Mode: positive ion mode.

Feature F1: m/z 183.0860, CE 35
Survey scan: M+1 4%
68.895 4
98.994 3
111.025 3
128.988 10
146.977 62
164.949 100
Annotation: Ion formula probably C6H15O6+. Much of the strong signal is not assigned to this ion. Retention 764 s.

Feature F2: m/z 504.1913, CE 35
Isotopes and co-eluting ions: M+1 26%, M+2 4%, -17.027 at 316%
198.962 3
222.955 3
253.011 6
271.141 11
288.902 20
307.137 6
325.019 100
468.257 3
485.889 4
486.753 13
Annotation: Ion formula probably C18H34NO15+. This ion alone may not settle the call. Much of the strong signal is not assigned to this ion. Retention 793 s.

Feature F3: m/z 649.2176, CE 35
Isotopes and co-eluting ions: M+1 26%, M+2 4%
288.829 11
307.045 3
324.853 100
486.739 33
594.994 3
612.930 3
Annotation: Ion formula probably C24H41O20+. This scan alone may not settle the call. Much of the strong signal is not assigned to this ion. Retention 789 s.

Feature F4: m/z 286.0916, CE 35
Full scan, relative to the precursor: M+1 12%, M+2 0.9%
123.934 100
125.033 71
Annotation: Ion formula C12H16NO7+; adduct and structure open. This scan alone may not settle the call. Much of the strong signal is not assigned to this ion. Retention 782 s.

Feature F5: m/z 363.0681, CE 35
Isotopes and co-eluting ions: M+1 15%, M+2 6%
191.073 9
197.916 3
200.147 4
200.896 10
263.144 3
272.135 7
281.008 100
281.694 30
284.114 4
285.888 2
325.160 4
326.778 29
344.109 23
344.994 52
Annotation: Ion formula probably C15H16NaO9+. This ion alone may not settle the call. Much of the strong signal is not assigned to this ion. Retention 791 s.

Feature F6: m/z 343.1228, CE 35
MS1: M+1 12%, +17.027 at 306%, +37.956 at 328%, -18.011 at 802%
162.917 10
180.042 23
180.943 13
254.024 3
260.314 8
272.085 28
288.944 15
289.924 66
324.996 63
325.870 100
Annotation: Ion formula probably C12H23O11+. This scan alone may not settle the call. Much of the strong signal is not assigned to this ion. Retention 785 s.

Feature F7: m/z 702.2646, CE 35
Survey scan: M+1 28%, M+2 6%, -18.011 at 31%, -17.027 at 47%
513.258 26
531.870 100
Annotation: Ion formula probably C24H48NO22+. This ion alone may not settle the call. Much of the strong signal is not assigned to this ion. Retention 798 s.

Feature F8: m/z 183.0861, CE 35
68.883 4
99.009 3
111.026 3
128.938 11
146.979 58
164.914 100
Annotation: Ion formula probably C6H15O6+. This scan alone may not settle the call. Much of the strong signal is not assigned to this ion. The spectrum may be mixed. Retention 797 s.

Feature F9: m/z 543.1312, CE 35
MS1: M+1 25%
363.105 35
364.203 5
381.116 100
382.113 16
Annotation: Likely formula C18H32O16 ([M+K]+, ion C18H32KO16+). This ion alone may not settle the call. (p = 0.75). Retention 804 s.
Assigned peaks: 363.105: C13H24KO9+; 381.116: C13H26KO10+

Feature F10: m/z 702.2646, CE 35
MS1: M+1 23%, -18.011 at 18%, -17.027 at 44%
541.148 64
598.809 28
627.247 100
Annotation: Ion formula probably C24H48NO22+. This ion alone may not settle the call. Retention 801 s.

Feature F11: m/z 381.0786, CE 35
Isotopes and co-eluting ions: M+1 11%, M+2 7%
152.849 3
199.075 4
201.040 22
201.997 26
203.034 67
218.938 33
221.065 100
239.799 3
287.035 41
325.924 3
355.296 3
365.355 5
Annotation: Ion formula probably C12H22KO11+. This ion alone may not settle the call. (p = 0.83). Retention 806 s.
Assigned peaks: 201.040: C8H9O6+; 203.034: C11H7O4+; 221.065: C8H13O7+

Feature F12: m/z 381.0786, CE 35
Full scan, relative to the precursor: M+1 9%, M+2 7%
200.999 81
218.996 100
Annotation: Ion formula probably C12H22KO11+. This ion alone may not settle the call. Much of the strong signal is not assigned to this ion. Retention 796 s.

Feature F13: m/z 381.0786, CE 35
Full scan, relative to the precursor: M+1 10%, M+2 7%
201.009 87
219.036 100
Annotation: Ion formula probably C12H22KO11+. This ion alone may not settle the call. Retention 798 s.

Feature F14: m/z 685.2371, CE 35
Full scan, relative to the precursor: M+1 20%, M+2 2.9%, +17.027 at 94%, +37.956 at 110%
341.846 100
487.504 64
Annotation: Ion formula probably C24H45O22+. This ion alone may not settle the call. Much of the strong signal is not assigned to this ion. Retention 785 s.

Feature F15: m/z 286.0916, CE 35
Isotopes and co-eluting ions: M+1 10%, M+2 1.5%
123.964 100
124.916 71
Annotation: Ion formula C12H16NO7+; adduct and structure open. This scan alone may not settle the call. (p = 0.98). Retention 784 s.

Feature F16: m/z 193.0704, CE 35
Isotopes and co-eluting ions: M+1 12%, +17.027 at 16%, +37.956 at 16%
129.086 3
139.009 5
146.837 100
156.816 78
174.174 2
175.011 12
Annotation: Ion formula probably C7H13O6+. This scan alone may not settle the call. Much of the strong signal is not assigned to this ion. Retention 807 s.

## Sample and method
Listed for the study as a whole: Petroselinum crispum, blank sample
Mass spectrometer: LTQ-FT (Thermo Fisher Scientific)
Sample: treatment: greenhouse grown, 34S labeled; tissue: shoot; organism: Petroselinum crispum; cultivar: Paramount
Dataset: LC-MS analysis of parsley
Repository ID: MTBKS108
